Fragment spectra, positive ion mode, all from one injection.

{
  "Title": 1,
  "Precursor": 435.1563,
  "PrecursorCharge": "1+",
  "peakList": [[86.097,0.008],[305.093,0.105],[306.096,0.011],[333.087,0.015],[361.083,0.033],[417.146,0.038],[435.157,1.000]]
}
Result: Peaks explained: 417.146 C19H26N2NaO5S+, 361.083 C15H18N2NaO5S+, 333.087 C14H18N2NaO4S+, 305.093 C13H18N2NaO3S+, 86.097 C5H12N+. C19H28N2NaO6S+; most likely C19H28N2O6S as [M+Na]+. No structure assigned. (p = 0.89). tR 193 s.
Chance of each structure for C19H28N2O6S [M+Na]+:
  0.17 CC(C)(CO)C(O)C(=O)NCCC(=O)NCCSC(=O)C(O)c1ccccc1 (in silico)
  0.05 CC(C)(CO)C(O)C(=O)NCCC(=O)NCCSC(=O)Cc1ccc(O)cc1 (in silico)
  0.78 something else

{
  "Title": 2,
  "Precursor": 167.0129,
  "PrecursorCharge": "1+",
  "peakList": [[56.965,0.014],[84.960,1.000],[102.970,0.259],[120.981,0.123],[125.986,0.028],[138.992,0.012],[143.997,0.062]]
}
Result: Reads as inorganic or metal-containing ion. (p = 0.80). tR 192 s.

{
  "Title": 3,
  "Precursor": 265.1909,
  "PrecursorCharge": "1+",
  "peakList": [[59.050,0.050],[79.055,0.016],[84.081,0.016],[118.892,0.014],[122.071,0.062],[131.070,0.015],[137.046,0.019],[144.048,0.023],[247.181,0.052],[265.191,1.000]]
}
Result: Fragment formulas: 247.181 C15H23N2O+, 84.081 C5H10N+, 79.055 C6H7+, 59.050 C3H7O+. Tentative composition C15H25N2O2+. (p = 0.72). tR 176 s.
Chance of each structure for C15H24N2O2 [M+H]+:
  0.04 O=C1CCCC2C3CC(O)CN4CCCC(CN12)C34
  0.03 17-hydroxylupanine, O=C1CCCC2C3CC(CN12)C1CCCCN1C3O
  0.03 O=C1CC(O)CC2C3CCCN4CCCC(CN12)C34
  0.90 something else

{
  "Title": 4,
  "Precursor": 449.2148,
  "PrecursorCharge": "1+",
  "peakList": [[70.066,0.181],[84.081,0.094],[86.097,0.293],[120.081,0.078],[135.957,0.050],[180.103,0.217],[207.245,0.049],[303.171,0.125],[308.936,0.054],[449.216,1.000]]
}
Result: Low-mass fragments fit 86.097 C5H12N+, 84.081 C5H10N+, 70.066 C4H8N+. Often a marker: 86.097 (leucine or isoleucine immonium), 84.081 (lysine or pipecolate immonium), 70.066 (proline immonium); isomers are possible. tR 173 s.

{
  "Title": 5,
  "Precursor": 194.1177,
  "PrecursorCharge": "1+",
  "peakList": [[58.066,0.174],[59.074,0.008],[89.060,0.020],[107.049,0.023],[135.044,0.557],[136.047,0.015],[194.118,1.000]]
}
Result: [M]+ of C11H16NO2; best candidate, uncertain: (4-carboxyphenyl)methyl-trimethylazanium, C[N+](C)(C)Cc1ccc(C(=O)O)cc1. (p = 0.58). tR 189 s.
Chance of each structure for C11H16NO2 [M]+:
  0.58 (4-carboxyphenyl)methyl-trimethylazanium, C[N+](C)(C)Cc1ccc(C(=O)O)cc1
  0.06 (3-carboxyphenyl)methyl-trimethylazanium, C[N+](C)(C)Cc1cccc(C(=O)O)c1
  0.36 something else

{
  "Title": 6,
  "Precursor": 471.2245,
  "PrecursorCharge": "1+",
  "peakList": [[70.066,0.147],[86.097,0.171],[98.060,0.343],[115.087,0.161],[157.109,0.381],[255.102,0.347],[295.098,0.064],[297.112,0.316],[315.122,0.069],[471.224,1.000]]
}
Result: Tentative composition C24H31N4O6+. Another ion of the same compound would help confirm this. (p = 0.56). tR 179 s.

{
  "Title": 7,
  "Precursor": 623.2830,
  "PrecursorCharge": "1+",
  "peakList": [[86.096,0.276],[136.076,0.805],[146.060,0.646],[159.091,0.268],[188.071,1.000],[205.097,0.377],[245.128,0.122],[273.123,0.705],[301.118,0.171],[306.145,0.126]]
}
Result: Fragments: 273.123 C15H17N2O3+, 188.071 C11H10NO2+, 146.060 C9H8NO+, 136.076 C8H10NO+. Tentative composition C31H39N6O8+. (p = 0.76). tR 188 s.

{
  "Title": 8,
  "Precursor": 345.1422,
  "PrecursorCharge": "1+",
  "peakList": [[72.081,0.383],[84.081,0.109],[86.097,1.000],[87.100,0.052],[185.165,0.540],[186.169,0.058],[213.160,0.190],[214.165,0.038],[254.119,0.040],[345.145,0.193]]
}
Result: Tentative composition C16H22N2NaO5+. Another ion of the same compound would help confirm this. (p = 0.76). tR 171 s.

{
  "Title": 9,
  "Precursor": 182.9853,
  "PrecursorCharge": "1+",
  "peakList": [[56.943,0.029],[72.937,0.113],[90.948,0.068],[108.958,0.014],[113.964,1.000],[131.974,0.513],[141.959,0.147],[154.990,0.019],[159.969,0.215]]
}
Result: Reads as inorganic or metal-containing ion. (p = 0.80). tR 179 s.

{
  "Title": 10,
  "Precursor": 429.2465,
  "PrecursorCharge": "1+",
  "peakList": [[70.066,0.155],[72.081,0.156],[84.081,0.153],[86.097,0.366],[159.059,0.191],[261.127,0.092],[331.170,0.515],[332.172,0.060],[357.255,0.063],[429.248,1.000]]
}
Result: Low-mass fragments fit 86.097 C5H12N+, 72.081 C4H10N+, 70.066 C4H8N+. Often a marker: 86.097 (leucine or isoleucine immonium), 70.066 (proline immonium); isomers are possible. tR 169 s.

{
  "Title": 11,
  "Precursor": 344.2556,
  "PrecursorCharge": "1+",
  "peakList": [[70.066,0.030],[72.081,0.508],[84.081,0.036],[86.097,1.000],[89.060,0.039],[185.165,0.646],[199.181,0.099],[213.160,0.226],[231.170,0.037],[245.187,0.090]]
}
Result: Main product ions: 245.187 C12H25N2O3+, 213.160 C11H21N2O2+, 199.181 C11H23N2O+, 185.165 C10H21N2O+, 86.097 C5H12N+, 72.081 C4H10N+. Tentatively Val-Leu-Ile, CCC(C)C(NC(=O)C(CC(C)C)NC(=O)C(N)C(C)C)C(=O)O or a related isomer (C17H33N3O4, [M+H]+). Class: Polypeptides. (p = 0.52). tR 172 s.
Chance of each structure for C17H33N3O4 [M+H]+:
  0.06 Val-Ile-Ile, CCC(C)C(NC(=O)C(NC(=O)C(N)C(C)C)C(C)CC)C(=O)O
  0.04 Val-Ile-Leu, CCC(C)C(NC(=O)C(N)C(C)C)C(=O)NC(CC(C)C)C(=O)O
  0.03 Val-Leu-Ile, CCC(C)C(NC(=O)C(CC(C)C)NC(=O)C(N)C(C)C)C(=O)O
  0.87 something else

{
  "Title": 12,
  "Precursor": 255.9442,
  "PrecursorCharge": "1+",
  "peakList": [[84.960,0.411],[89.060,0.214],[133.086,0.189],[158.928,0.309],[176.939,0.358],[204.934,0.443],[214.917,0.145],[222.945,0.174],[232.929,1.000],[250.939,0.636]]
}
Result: Reads as inorganic or metal-containing ion. (p = 0.80). tR 178 s.

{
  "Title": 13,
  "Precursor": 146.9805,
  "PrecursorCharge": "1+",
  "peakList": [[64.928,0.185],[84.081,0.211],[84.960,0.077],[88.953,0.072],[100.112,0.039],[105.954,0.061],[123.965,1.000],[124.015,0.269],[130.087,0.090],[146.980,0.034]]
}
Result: Not annotated. tR 185 s.

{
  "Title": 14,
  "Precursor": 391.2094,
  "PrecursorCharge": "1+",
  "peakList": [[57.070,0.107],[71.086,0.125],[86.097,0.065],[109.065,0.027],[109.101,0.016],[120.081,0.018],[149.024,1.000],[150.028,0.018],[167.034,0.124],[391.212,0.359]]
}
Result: C20H32NaO6+; most likely C20H32O6 as [M+Na]+. No structure assigned. A better scan would help confirm this. (p = 0.85). tR 191 s.

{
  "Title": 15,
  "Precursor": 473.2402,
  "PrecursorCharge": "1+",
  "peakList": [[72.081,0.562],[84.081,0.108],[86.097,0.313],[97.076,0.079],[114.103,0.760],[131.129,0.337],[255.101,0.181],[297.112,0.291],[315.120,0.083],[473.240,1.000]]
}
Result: C24H33N4O6+; most likely C24H32N4O6 as [M+H]+. No structure assigned. A better scan would help confirm this. (p = 0.86). tR 182 s.

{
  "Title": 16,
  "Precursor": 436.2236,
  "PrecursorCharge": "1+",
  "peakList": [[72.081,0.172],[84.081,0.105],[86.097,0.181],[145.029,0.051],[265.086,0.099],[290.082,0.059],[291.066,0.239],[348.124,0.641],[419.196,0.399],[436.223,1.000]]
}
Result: Assigned ions: 419.196 C25H27N2O4+, 348.124 C21H18NO4+, 291.066 C18H11O4+. C25H30N3O4+; most likely C25H29N3O4 as [M+H]+. No structure assigned. (p = 0.87). tR 180 s.
Chance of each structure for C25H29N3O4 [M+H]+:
  0.22 Cadabicine, O=C1C=Cc2ccc(O)c(c2)Oc2ccc(cc2)C=CC(=O)NCCCNCCCCN1
  0.06 O=C1C=Cc2ccc(cc2)Oc2cc(ccc2O)C=CC(=O)NCCCNCCCCN1 (in silico)
  0.72 something else

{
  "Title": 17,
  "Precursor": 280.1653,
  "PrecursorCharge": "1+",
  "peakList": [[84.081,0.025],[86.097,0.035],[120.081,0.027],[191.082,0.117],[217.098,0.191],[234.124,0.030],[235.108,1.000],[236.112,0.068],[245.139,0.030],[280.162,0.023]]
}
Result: Fragment formulas: 235.108 C12H15N2O3+, 217.098 C12H13N2O2+. Tentative composition C14H22N3O3+. (p = 0.60). tR 170 s.

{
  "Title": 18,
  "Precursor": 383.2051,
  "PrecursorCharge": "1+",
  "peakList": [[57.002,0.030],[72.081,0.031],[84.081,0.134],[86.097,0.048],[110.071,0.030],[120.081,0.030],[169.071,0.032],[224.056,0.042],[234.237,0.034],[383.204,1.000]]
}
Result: Low-mass fragments fit 86.097 C5H12N+, 84.081 C5H10N+, 72.081 C4H10N+. Often a marker: 86.097 (leucine or isoleucine immonium), 84.081 (lysine or pipecolate immonium); isomers are possible. tR 172 s.

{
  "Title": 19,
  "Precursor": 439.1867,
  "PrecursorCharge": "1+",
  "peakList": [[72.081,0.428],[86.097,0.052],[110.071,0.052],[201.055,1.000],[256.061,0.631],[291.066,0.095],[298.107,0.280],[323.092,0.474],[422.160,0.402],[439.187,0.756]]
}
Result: C24H27N2O6+; most likely C24H26N2O6 as [M+H]+. No structure assigned. (p = 0.87). tR 176 s.

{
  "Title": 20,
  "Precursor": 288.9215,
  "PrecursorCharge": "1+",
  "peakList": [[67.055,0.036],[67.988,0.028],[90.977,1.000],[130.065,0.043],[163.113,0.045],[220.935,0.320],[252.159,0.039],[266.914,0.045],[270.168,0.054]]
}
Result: Reads as inorganic or metal-containing ion. (p = 0.80). tR 183 s.

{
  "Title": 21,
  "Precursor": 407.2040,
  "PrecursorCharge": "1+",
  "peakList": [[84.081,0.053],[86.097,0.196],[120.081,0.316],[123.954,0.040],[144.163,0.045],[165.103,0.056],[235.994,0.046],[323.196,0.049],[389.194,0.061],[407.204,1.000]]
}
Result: Ranked ion formulas (unconfirmed): C18H27N6O5+ (72% of fragment height). Neutral losses: H2O to 389.194. Low-mass fragments fit 165.103 C9H13N2O+, 120.081 C8H10N+, 86.097 C5H12N+. Often a marker: 120.081 (phenylalanine immonium), 86.097 (leucine or isoleucine immonium); isomers are possible. tR 181 s.

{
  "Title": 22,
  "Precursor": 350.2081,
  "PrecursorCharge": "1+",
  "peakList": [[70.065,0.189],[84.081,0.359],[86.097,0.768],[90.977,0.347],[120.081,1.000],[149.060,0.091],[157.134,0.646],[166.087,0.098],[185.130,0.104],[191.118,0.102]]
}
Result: Tentatively Ala-Leu-Phe, CC(C)CC(NC(=O)C(C)N)C(=O)NC(Cc1ccccc1)C(=O)O or a related isomer (C18H27N3O4, [M+H]+). Class: Polypeptides. (p = 0.52). tR 181 s.
Chance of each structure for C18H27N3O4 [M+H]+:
  0.40 Ala-Leu-Phe, CC(C)CC(NC(=O)C(C)N)C(=O)NC(Cc1ccccc1)C(=O)O
  0.04 Ala-Ile-Phe, CCC(C)C(NC(=O)C(C)N)C(=O)NC(Cc1ccccc1)C(=O)O
  0.03 Ala-Phe-Leu, CC(C)CC(NC(=O)C(Cc1ccccc1)NC(=O)C(C)N)C(=O)O
  0.53 something else

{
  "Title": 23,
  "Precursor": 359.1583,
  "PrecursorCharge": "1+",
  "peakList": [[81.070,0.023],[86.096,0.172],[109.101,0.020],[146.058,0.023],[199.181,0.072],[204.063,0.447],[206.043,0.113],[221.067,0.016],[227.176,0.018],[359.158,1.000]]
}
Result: Fragments: 206.043 C8H9NNaO4+, 204.063 C9H11NNaO3+, 86.096 C5H12N+, 81.070 C6H9+. C17H24N2NaO5+; most likely C17H24N2O5 as [M+Na]+. No structure assigned. (p = 0.76). tR 189 s.

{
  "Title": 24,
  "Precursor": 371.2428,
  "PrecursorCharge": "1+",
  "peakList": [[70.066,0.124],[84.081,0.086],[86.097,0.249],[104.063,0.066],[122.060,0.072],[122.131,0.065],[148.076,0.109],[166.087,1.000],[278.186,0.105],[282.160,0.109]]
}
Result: Low-mass fragments fit 86.097 C5H12N+, 84.081 C5H10N+, 70.066 C4H8N+. Often a marker: 86.097 (leucine or isoleucine immonium); isomers are possible. tR 186 s.

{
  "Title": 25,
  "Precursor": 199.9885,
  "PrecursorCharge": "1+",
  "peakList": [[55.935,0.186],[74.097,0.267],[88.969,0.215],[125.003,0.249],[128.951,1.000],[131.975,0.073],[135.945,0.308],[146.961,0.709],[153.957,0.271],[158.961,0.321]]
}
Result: Reads as inorganic or metal-containing ion. (p = 0.80). tR 174 s.

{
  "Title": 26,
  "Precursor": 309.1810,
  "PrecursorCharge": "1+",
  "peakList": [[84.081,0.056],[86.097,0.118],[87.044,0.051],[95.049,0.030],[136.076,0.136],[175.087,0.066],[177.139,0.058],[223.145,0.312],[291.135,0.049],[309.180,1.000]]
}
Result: Fragments: 223.145 C12H19N2O2+, 175.087 C10H11N2O+, 136.076 C8H10NO+, 86.097 C5H12N+. C16H25N2O4+; most likely C16H24N2O4 as [M+H]+. No structure assigned. Class: Carboxylic acids and derivatives. (p = 0.76). tR 169 s.

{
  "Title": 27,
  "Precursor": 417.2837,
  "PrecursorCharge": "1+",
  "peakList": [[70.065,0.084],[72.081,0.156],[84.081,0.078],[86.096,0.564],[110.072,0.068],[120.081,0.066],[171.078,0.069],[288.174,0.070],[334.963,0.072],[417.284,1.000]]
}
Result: Low-mass fragments fit 86.096 C5H12N+, 72.081 C4H10N+, 70.065 C4H8N+. Often a marker: 86.096 (leucine or isoleucine immonium); isomers are possible. tR 170 s.

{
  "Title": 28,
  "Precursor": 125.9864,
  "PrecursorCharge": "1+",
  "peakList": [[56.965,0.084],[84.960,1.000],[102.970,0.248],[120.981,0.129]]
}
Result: Likely calcium adduct ion: CaC3H4NO2+. (p = 0.65). tR 173 s.

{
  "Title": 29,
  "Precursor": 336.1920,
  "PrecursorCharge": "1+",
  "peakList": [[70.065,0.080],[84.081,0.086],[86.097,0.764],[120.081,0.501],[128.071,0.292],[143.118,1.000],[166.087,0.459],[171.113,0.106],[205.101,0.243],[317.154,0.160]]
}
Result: Peaks explained: 166.087 C9H12NO2+, 143.118 C7H15N2O+, 120.081 C8H10N+, 86.097 C5H12N+. Tentatively Gly-Leu-Phe, CC(C)CC(NC(=O)CN)C(=O)NC(Cc1ccccc1)C(=O)O or a related isomer (C17H25N3O4, [M+H]+). (p = 0.51). tR 180 s.
Chance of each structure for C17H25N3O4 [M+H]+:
  0.29 Gly-Leu-Phe, CC(C)CC(NC(=O)CN)C(=O)NC(Cc1ccccc1)C(=O)O
  0.05 Gly-Phe-Leu, CC(C)CC(NC(=O)C(Cc1ccccc1)NC(=O)CN)C(=O)O
  0.05 Gly-Phe-Ile, CCC(C)C(NC(=O)C(Cc1ccccc1)NC(=O)CN)C(=O)O
  0.05 Gly-Ile-Phe, CCC(C)C(NC(=O)CN)C(=O)NC(Cc1ccccc1)C(=O)O
  0.56 something else

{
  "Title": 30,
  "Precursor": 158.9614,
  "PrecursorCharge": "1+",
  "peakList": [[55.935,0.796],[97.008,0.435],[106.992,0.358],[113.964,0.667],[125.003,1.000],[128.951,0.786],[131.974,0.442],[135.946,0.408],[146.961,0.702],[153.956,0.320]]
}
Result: Reads as inorganic or metal-containing ion. (p = 0.80). tR 188 s.
